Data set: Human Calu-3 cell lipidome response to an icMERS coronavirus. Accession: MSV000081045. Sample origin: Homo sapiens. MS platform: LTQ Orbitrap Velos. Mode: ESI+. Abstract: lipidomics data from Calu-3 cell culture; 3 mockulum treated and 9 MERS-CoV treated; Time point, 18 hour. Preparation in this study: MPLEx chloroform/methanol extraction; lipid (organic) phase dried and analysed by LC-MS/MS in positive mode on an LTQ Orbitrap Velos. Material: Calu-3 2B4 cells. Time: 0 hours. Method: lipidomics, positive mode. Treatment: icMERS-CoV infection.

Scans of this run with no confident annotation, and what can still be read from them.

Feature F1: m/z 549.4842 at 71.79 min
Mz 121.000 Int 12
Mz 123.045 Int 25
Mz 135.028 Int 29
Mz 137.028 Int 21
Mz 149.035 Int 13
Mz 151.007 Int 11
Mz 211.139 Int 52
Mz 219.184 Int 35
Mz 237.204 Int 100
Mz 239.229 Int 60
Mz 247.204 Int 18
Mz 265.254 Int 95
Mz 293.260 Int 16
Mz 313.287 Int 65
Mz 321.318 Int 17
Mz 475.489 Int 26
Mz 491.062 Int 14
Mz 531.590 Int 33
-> The ion is C35H65O4+. A better scan would help confirm this.

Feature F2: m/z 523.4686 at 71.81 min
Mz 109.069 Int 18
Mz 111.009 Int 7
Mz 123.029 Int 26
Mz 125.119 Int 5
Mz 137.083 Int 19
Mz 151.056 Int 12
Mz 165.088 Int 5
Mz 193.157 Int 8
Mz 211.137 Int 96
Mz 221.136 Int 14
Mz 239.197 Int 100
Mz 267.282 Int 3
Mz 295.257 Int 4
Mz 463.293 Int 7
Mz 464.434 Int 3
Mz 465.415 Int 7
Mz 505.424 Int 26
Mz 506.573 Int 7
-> The ion is C33H63O4+. A better scan would help confirm this.

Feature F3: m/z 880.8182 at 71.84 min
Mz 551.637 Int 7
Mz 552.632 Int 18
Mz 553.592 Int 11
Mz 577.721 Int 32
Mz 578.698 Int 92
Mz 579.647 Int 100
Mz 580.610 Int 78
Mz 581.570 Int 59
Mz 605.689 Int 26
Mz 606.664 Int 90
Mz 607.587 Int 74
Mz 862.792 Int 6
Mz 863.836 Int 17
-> Ion formula probably C55H108NO6+. The selected precursor is its M+2 isotope peak.

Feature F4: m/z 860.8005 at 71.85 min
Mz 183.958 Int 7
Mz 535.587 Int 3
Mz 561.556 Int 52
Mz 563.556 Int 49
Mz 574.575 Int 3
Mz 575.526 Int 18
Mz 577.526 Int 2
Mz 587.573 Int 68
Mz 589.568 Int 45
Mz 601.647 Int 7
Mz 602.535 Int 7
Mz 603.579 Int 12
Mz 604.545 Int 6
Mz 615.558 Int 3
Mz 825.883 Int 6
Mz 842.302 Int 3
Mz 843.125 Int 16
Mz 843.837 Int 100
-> Ion formula probably C55H106NO5+. A better scan would help confirm this.

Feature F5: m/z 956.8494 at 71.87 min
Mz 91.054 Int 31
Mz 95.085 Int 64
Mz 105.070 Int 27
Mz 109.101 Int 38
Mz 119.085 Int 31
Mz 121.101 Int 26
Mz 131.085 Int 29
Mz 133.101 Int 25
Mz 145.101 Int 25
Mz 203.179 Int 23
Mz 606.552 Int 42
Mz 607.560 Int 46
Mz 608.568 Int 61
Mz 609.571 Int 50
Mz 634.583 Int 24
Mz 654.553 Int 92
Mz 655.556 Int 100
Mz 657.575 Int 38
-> Ion formula probably C61H112NO6+. The selected precursor is its M+2 isotope peak. (p = 0.57)

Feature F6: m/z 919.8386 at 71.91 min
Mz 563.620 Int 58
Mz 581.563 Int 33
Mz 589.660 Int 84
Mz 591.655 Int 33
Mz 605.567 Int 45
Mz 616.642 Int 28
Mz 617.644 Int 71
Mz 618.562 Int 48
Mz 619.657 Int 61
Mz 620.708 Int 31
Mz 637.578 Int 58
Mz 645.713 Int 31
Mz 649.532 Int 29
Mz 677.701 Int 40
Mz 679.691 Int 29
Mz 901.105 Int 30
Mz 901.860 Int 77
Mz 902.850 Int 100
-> Ion formula probably C57H111N2O6+. This ion alone may not settle the call. (p = 0.58).
Fragment ions: m/z 563.620 C38H79N2+; m/z 581.563 C36H73N2O3+; m/z 589.660 C42H85+; m/z 591.655 C40H83N2+; m/z 618.562 C36H76NO6+; m/z 620.708 C43H90N+; m/z 637.578 C40H77O5+

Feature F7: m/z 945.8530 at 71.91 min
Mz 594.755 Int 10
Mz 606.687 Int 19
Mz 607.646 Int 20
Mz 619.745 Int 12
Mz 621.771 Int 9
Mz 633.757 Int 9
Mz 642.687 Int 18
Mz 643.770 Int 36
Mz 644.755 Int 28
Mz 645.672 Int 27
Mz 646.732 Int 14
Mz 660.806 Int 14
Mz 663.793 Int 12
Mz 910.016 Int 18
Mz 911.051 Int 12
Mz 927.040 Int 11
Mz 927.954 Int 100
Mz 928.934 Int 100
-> The ion is C59H113N2O6+. This ion alone may not settle the call.

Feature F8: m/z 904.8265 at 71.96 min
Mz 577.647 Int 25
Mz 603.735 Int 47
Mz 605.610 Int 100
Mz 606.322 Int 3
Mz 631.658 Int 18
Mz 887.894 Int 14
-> Ion formula probably C57H110NO6+. A better scan would help confirm this.
